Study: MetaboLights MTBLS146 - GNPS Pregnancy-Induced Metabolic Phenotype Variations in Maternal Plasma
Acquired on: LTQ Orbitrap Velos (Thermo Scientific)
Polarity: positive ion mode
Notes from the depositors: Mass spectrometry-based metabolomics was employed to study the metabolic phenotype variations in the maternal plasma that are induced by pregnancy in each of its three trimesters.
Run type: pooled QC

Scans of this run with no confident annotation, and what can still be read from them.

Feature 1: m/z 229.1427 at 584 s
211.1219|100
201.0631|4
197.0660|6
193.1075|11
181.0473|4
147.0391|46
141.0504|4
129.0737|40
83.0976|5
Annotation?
Ion formula C12H21O4+; adduct and structure open. This scan alone may not settle the call. Much of the strong signal is not assigned to this ion.

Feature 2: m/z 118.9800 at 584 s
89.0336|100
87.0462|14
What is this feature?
Likely inorganic or metal-containing ion. This scan alone may not settle the call.

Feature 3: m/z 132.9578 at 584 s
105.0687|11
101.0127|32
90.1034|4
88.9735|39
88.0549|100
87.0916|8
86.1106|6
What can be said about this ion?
Likely inorganic or metal-containing ion. This scan alone may not settle the call.

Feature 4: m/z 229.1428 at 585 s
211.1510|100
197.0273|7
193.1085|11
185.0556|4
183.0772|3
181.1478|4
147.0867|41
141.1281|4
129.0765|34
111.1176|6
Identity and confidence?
Ion formula probably C12H21O4+. This scan alone may not settle the call. Much of the strong signal is not assigned to this ion.

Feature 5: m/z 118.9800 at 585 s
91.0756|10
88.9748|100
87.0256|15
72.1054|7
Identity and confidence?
Likely inorganic or metal-containing ion. This scan alone may not settle the call.

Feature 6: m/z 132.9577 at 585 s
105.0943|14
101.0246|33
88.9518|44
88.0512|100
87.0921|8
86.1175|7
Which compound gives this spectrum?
Likely inorganic or metal-containing ion. This scan alone may not settle the call.

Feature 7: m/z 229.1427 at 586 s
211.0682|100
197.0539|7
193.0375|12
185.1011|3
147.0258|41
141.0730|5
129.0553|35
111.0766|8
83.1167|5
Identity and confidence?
Ion formula probably C12H21O4+. This scan alone may not settle the call. Much of the strong signal is not assigned to this ion.

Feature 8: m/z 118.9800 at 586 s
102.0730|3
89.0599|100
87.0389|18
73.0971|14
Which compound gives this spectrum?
Likely inorganic or metal-containing ion. This scan alone may not settle the call.
